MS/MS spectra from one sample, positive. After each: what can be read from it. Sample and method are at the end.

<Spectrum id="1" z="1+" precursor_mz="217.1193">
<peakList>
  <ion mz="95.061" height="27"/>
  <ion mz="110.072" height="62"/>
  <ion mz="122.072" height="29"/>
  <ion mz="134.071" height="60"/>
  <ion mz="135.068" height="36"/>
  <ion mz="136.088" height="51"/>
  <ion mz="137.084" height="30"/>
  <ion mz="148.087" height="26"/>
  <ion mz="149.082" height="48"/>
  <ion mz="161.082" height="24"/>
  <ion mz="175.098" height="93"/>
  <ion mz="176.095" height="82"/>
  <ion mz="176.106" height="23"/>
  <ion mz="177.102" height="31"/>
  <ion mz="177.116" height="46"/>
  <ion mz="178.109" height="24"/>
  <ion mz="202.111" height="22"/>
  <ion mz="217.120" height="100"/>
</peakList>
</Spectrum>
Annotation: Ion formula probably C10H13N6+. A better scan would help confirm this. (p = 0.72). tR 6.4 min.
Fragment ions: 95.061: C5H7N2+ loss of C5H6N4 | 110.072: C5H8N3+ loss of C5H5N3 | 122.072: C6H8N3+ loss of C4H5N3 | 134.071: C7H8N3+ loss of C3H5N3 | 136.088: C7H10N3+ loss of C3H3N3 | 148.087: C8H10N3+ loss of C2H3N3 | 149.082: C7H9N4+ loss of C3H4N2 | 161.082: C8H9N4+ loss of C2H4N2 | 175.098: C9H11N4+ loss of CH2N2 | 176.106: C9H12N4+• | 177.102: C8H11N5+• | 178.109: C8H12N5+ loss of C2HN | 217.120: C10H13N6+ precursor

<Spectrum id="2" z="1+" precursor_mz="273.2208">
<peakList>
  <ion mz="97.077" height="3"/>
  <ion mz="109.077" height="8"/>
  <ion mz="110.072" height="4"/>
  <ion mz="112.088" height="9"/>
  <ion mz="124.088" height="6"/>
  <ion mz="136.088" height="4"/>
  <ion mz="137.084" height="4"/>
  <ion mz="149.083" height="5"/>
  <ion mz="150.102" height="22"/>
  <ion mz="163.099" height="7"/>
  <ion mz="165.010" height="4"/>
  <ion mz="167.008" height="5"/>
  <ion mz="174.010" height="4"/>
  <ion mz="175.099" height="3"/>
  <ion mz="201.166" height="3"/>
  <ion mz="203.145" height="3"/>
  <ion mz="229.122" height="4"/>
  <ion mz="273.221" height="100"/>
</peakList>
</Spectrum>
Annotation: Ion formula probably C19H29O+. A better scan would help confirm this. tR 6.5 min.

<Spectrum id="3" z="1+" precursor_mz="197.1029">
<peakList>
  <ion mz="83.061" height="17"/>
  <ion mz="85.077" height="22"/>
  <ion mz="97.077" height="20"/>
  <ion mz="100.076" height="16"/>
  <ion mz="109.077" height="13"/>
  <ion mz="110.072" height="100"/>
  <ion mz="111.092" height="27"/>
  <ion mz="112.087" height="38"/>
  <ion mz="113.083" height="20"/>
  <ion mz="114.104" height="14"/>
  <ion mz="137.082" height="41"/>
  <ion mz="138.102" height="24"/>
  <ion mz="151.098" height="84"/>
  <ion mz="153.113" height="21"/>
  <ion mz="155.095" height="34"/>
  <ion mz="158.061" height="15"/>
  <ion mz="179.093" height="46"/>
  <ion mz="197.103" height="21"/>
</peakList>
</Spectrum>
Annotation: Ion C8H13N4O2+, likely [M+H]+ of C8H12N4O2; structure open. (p = 0.83). tR 6.5 min.
Structure candidates for C8H12N4O2 [M+H]+, most likely first: 2-acetamido-3-(1H-imidazol-5-yl)propanamide, CC(=O)NC(Cc1cnc[nH]1)C(N)=O (0.09) | N-acetyl-2-amino-3-(1H-imidazol-5-yl)propanamide, CC(=O)NC(=O)C(N)Cc1cnc[nH]1 (0.06) | CC(=N)NC(Cc1cnc[nH]1)C(=O)O (in silico) (0.03) | other (0.82)
Fragment ions: 83.061: C4H7N2+ loss of C4H6N2O2 | 100.076: C5H10NO+ loss of C3H3N3O | 109.077: C6H9N2+ loss of C2H4N2O2 | 110.072: C5H8N3+ loss of C3H5NO2 | 111.092: C6H11N2+ loss of C2H2N2O2 | 112.087: C5H10N3+ loss of C3H3NO2 | 113.083: C4H9N4+ loss of C4H4O2 | 114.104: C5H12N3+ loss of C3HNO2 | 137.082: C6H9N4+ loss of C2H4O2 | 138.102: C7H12N3+ loss of CHNO2 | 151.098: C7H11N4+ loss of CH2O2 | 153.113: C7H13N4+ loss of CO2 | 179.093: C8H11N4O+ loss of H2O | 197.103: C8H13N4O2+ precursor

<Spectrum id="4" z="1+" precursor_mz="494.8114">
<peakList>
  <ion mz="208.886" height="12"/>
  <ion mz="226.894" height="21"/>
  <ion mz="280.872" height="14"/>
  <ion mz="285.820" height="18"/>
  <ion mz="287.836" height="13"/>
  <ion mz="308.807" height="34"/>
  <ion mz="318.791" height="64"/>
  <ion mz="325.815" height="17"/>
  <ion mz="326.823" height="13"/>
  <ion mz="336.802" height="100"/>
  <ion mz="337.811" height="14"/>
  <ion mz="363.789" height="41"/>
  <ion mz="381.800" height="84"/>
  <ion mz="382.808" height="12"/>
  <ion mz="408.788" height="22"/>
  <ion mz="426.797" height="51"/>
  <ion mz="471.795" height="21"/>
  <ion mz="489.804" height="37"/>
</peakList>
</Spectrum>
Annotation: Likely inorganic or metal-containing ion. (p = 0.80). tR 6.6 min.

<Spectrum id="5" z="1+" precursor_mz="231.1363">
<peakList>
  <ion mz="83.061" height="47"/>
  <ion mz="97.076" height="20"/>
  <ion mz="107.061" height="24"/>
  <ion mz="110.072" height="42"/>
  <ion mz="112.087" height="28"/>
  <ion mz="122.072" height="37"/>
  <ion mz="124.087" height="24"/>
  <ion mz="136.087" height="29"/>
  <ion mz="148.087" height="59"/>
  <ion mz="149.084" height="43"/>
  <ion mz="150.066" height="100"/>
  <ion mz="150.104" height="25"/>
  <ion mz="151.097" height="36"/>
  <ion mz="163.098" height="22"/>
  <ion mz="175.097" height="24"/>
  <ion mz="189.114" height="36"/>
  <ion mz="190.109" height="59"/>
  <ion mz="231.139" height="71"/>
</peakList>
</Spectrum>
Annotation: Low-mass fragments fit 163.098 C7H15O4+, 151.097 C6H15O4+, 124.087 C6H10N3+, 122.072 C6H8N3+, 112.087 C5H10N3+, 110.072 C5H8N3+, 97.076 C5H9N2+, 83.061 C4H7N2+. tR 6.6 min.

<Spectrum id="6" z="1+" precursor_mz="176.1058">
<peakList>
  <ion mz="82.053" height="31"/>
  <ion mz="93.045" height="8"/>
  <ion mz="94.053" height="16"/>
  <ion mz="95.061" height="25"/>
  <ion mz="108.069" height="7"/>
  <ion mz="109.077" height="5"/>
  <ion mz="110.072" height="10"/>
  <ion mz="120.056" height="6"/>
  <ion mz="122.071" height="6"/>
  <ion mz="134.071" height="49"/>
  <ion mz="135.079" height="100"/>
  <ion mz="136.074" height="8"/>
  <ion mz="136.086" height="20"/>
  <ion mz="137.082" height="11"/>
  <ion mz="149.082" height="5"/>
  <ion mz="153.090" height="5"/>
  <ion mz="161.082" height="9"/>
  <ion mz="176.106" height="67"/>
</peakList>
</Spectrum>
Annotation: Low-mass fragments fit 149.082 C7H9N4+, 137.082 C6H9N4+, 134.071 C7H8N3+, 122.071 C6H8N3+, 120.056 C6H6N3+, 110.072 C5H8N3+. tR 6.6 min.

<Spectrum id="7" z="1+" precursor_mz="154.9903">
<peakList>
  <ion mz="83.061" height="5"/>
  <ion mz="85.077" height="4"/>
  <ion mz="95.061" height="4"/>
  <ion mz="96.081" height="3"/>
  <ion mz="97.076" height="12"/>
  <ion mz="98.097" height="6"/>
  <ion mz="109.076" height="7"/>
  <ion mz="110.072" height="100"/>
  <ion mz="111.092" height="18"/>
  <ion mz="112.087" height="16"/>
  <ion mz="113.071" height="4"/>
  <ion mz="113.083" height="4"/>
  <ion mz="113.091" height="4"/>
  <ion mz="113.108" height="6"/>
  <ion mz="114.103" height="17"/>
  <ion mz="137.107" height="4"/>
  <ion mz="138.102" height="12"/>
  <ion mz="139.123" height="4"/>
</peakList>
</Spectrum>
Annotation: Not annotated. tR 6.6 min.

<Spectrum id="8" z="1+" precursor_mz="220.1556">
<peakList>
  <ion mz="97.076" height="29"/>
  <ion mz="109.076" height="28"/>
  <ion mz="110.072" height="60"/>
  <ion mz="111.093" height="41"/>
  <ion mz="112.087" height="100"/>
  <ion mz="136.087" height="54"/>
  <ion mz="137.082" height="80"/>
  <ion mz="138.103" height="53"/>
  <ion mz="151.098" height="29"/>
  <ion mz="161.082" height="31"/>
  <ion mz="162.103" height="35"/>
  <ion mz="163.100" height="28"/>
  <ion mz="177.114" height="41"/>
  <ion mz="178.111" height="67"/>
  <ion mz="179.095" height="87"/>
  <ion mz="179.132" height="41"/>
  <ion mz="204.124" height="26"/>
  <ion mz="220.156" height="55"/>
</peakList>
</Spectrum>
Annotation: Ion formula probably C11H18N5+. (p = 0.52). tR 6.7 min.
Fragment ions: 97.076: C5H9N2+ loss of C6H9N3 | 109.076: C6H9N2+ loss of C5H9N3 | 110.072: C5H8N3+ loss of C6H10N2 | 112.087: C5H10N3+ loss of C6H8N2 | 136.087: C7H10N3+ loss of C4H8N2 | 137.082: C6H9N4+ loss of C5H9N | 138.103: C7H12N3+ loss of C4H6N2 | 151.098: C7H11N4+ loss of C4H7N | 161.082: C8H9N4+ loss of C3H9N | 162.103: C9H12N3+ loss of C2H6N2 | 204.124: C10H14N5+ loss of CH4 | 220.156: C11H18N5+ precursor

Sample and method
Instrument: Q Exactive
Study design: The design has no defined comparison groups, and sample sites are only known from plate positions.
This injection: run type: blank; method: Q Exactive, data-dependent MS/MS
Title: Wide MS Course Human Habitat Group 1
MassIVE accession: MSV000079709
